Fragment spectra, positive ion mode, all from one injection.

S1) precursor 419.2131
58.0655; 68 <C3H8N+>
100.0755; 334 <C5H10NO+>
117.1021; 840 <C5H13N2O+>
118.0863; 131 <C5H12NO2+>
253.1550; 115 <C13H21N2O3+>
312.1909; 245 <C15H26N3O4+>
357.2134; 176 <C16H29N4O5+>
375.2232; 60 <C16H31N4O6+>
401.2025; 45 <C17H29N4O7+>
419.2130; 999 <C17H31N4O8+ (precursor)>
-> Tentative composition C17H31N4O8+. Estimated probability 0.66. Observed at 19 s.

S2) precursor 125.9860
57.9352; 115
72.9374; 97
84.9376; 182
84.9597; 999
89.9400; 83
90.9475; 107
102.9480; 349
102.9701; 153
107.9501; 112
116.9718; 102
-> Likely inorganic or metal-containing ion. Estimated probability 0.80. Observed at 4 s.

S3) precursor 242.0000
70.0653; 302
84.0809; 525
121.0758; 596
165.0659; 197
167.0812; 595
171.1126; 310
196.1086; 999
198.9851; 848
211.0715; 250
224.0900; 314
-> Likely inorganic or metal-containing ion. A better scan would help confirm this. Estimated probability 0.78. Observed at 15 s.

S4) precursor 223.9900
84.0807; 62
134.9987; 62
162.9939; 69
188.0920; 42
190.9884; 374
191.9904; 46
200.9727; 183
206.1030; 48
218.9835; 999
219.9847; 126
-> Likely metal adduct ion. Estimated probability 0.58. Observed at 14 s.

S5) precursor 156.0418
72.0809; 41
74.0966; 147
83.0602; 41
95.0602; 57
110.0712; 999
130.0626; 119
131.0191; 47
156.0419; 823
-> Likely inorganic or metal-containing ion. A better scan would help confirm this. Estimated probability 0.78. Observed at 14 s.

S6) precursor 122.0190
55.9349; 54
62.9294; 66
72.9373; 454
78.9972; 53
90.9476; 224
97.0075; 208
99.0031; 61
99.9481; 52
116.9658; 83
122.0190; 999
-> Likely magnesium adduct ion: MgC3H7O2Na+. A better scan would help confirm this. Estimated probability 0.71. Observed at 10 s.

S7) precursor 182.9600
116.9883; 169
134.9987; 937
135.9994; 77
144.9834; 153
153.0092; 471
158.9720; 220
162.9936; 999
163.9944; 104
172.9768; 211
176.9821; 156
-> Likely calcium adduct ion: CaC6H2NO2Na+. Estimated probability 0.59. Observed at 14 s.

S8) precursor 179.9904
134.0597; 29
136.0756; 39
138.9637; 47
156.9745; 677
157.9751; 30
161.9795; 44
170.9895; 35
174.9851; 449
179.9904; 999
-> Likely inorganic or metal-containing ion. Estimated probability 0.80. Observed at 18 s.

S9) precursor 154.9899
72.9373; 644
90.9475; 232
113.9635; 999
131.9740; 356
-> Likely inorganic or metal-containing ion. Estimated probability 0.80. Observed at 7 s.

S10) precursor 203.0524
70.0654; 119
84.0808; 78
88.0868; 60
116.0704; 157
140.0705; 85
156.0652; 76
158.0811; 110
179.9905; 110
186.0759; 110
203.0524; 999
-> No annotation. Observed at 16 s.

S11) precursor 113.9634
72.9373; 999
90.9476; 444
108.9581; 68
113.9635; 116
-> Likely inorganic or metal-containing ion. Estimated probability 0.80. Observed at 14 s.

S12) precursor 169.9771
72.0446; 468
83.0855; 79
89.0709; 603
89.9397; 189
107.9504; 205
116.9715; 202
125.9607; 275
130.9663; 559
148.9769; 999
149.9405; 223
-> Likely inorganic or metal-containing ion. Estimated probability 0.80. Observed at 6 s.

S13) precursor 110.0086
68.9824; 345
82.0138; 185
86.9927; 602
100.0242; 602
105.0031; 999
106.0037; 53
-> Likely magnesium adduct ion: MgC3H4NO2+. Estimated probability 0.96. Observed at 13 s.

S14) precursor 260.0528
70.0655; 144 <C4H8N+>
72.0810; 103 <C4H10N+>
84.0808; 565 <C5H10N+>
100.0755; 118 <C5H10NO+>
128.0703; 111 <C6H10NO2+>
130.0861; 176 <C6H12NO2+>
146.0922; 100
158.0121; 118
199.1081; 170
260.0523; 999 <C8H15KNO6+ (precursor)>
-> Tentative composition C8H15KNO6+. This ion alone may not settle the call. Estimated probability 0.64. Observed at 17 s.

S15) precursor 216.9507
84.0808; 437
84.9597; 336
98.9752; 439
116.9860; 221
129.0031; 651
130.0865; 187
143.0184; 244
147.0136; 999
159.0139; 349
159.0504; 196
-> Likely inorganic or metal-containing ion. A better scan would help confirm this. Estimated probability 0.77. Observed at 15 s.

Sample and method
Organism: Mus musculus
Acquired on: Q Exactive
Time: necropsy
Latitude and longitude as deposited: 42.06 N, 87.67 W
Strain: C57BL/6N
Method: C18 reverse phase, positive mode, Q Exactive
Material: stool
Sleep: ad libitum
Treatment: MV
Extract: methanol-water (1:1)
Dataset: ONR Primary - Stool
Repository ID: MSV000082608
